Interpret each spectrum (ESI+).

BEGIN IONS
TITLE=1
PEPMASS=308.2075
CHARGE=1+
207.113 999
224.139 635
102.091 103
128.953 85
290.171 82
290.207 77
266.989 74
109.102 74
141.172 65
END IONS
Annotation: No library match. No confident formula. RT = 11.5 min

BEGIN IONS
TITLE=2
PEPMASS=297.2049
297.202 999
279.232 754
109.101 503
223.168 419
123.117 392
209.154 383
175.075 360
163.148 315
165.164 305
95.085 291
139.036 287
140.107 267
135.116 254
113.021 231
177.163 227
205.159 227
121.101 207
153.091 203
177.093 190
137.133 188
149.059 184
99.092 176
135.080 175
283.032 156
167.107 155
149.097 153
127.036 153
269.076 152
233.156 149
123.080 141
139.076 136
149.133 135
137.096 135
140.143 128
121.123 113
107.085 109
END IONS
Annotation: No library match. No confident formula. Losses from the precursor: C5H8O4 to 165.164. Small ions: 167.107 C10H15O2+, 165.164 C12H21+, 163.148 C12H19+, 149.133 C11H17+, 149.097 C10H13O+, 140.143 C9H18N+, 139.076 C8H11O2+, 137.133 C10H17+, 137.096 C9H13O+, 135.116 C10H15+, 123.117 C9H15+, 121.101 C9H13+, 109.101 C8H13+, 107.085 C8H11+, 99.092 C5H11N2+, 95.085 C7H11+. RT = 11.6 min

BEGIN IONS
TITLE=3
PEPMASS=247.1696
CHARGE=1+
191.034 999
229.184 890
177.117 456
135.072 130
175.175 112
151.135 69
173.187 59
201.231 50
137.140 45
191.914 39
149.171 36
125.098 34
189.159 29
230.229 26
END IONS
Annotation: The ion is C16H23O2+. This scan alone may not settle the call. Much of the strong signal is not assigned to this ion. RT = 12.0 min

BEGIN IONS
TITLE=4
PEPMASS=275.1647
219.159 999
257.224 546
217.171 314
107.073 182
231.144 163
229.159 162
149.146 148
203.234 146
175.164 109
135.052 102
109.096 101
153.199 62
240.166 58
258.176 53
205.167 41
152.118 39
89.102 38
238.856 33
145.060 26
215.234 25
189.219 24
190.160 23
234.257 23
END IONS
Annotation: The ion is C17H23O3+. This scan alone may not settle the call. Much of the strong signal is not assigned to this ion. RT = 11.8 min

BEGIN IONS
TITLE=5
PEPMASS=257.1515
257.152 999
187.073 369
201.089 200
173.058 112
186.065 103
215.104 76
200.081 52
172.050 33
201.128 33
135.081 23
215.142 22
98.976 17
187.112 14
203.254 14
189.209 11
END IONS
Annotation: Likely formula C15H22O2 ([M+Na]+, ion C15H22NaO2+). This ion alone may not settle the call. Estimated probability 0.87. RT = 11.7 min.
Assigned peaks: 257.152: C15H22NaO2+ (precursor) | 215.142: C15H19O+ (H3NaO lost) | 215.104: C12H16NaO2+ (C3H6 lost) | 201.128: C14H17O+ (CH5NaO lost) | 201.089: C11H14NaO2+ (C4H8 lost) | 200.081: C11H13NaO2+• | 187.073: C10H12NaO2+ (C5H10 lost) | 186.065: C10H11NaO2+• | 173.058: C9H10NaO2+ (C6H12 lost) | 135.081: C9H11O+ (C6H11NaO lost)

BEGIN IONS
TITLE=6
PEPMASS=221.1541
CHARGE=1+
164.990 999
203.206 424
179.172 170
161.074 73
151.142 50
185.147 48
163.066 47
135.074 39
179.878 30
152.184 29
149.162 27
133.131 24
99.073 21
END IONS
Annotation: The ion is C14H21O2+. This scan alone may not settle the call. Much of the strong signal is not assigned to this ion. RT = 11.6 min

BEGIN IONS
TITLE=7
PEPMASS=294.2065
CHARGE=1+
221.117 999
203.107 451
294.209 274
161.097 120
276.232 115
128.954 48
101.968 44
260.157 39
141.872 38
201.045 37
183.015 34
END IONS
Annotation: Tentative composition C17H28NO3+. This ion alone may not settle the call. Estimated probability 0.87. RT = 11.7 min.
Assigned peaks: 294.209: C17H28NO3+ (precursor) | 221.117: C13H17O3+ (C4H11N lost) | 161.097: C11H13O+ (C6H15NO2 lost)

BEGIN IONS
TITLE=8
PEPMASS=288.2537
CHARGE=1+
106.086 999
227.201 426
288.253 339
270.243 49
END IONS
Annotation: Tentatively Lauryl diethanolamide, CCCCCCCCCCCC(=O)N(CCO)CCO or a related isomer (C16H33NO3, [M+H]+). Class: Fatty Acyls. Estimated probability 0.67. RT = 12.2 min.
Possible structures for C16H33NO3 [M+H]+ (probability): Lauryl diethanolamide, CCCCCCCCCCCC(=O)N(CCO)CCO 0.67 | not listed 0.33
Assigned peaks: 288.253: C16H34NO3+ (precursor) | 270.243: C16H32NO2+ (H2O lost) | 227.201: C14H27O2+ (C2H7NO lost) | 106.086: C4H12NO2+ (C12H22O lost)

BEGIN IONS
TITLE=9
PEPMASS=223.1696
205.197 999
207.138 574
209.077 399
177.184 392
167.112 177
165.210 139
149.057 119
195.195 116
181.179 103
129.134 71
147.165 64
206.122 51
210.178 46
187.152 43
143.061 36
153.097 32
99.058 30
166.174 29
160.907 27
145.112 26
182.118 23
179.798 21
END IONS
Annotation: Likely siloxane background ion. This scan alone may not settle the call. Estimated probability 0.93. RT = 11.7 min

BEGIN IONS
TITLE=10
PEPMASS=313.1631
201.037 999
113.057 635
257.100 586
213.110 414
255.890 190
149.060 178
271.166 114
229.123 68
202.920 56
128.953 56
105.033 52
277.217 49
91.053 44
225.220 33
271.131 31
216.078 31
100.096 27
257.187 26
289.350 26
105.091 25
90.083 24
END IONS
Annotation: Likely formula C14H26O6 ([M+Na]+, ion C14H26NaO6+). Estimated probability 0.73. RT = 11.4 min.
Possible structures for C14H26O6 [M+Na]+ (probability): CC(C)(C)OC(=O)OCCCCOC(=O)OC(C)(C)C (in silico) 0.14 | not listed 0.86
Assigned peaks: 257.100: C10H18NaO6+ (C4H8 lost) | 213.110: C9H18NaO4+ (C5H8O2 lost) | 201.037: C6H10NaO6+ (C8H16 lost) | 149.060: C9H9O2+ (C5H17NaO4 lost) | 113.057: C4H10NaO2+ | 105.033: C7H5O+ | 91.053: C7H7+

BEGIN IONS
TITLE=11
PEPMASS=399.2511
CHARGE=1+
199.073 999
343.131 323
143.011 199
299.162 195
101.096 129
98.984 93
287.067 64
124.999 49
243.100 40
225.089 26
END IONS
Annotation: [M+H]+ of C18H39O7P, probably Tri(butoxyethyl)phosphate, CCCCOCCOP(=O)(OCCOCCCC)OCCOCCCC. Class: Organic phosphoric acids and derivatives. Estimated probability 0.89. RT = 11.6 min.
Possible structures for C18H39O7P [M+H]+ (probability): Tri(butoxyethyl)phosphate, CCCCOCCOP(=O)(OCCOCCCC)OCCOCCCC 0.89 | not listed 0.11
Assigned peaks: 299.162: C12H28O6P+ from *OP(=O)(OCCOCCCC)OCCOCCCC | 243.100: C8H20O6P+ (C10H20O lost) | 199.073: C6H16O5P+ | 143.011: C2H8O5P+ | 124.999: C2H6O4P+ | 101.096: C6H13O+ from *CCOCCCC | 98.984: H4O4P+

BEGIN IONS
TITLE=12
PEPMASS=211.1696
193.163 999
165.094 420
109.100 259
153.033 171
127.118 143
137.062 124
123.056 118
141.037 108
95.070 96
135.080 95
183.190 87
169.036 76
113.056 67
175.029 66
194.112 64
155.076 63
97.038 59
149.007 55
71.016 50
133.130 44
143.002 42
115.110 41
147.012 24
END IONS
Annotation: Tentative composition C13H23O2+. Much of the strong signal is not assigned to this ion. RT = 11.4 min

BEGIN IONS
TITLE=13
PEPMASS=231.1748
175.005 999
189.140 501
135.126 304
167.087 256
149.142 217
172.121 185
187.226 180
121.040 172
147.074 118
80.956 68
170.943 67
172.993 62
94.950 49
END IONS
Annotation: The ion is C16H23O+. This scan alone may not settle the call. Much of the strong signal is not assigned to this ion. RT = 11.9 min

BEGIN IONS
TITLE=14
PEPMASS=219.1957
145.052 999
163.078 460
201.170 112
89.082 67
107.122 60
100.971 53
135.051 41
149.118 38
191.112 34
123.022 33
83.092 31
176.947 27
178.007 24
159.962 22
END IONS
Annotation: Tentative composition C12H27O3+. Much of the strong signal is not assigned to this ion. RT = 11.4 min

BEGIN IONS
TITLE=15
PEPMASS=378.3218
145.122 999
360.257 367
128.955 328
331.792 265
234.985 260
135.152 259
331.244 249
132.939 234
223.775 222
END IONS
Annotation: Tentative composition C20H44NO5+. RT = 12.1 min

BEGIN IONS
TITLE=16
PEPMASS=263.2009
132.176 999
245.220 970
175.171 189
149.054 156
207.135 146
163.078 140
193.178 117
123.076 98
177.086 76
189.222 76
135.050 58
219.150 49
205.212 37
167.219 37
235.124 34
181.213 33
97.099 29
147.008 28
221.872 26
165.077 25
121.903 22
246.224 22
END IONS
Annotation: The ion is C17H27O2+. This scan alone may not settle the call. Much of the strong signal is not assigned to this ion. RT = 11.3 min

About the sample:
Sample origin: Homo sapiens
Acquired on: LTQ Orbitrap Velos
This injection: treatment: icMERS-CoV infection; method: lipidomics LC-MS/MS, positive mode, HSS T3, LTQ Orbitrap Velos; material: primary lung fibroblasts; time: 24 h
Project: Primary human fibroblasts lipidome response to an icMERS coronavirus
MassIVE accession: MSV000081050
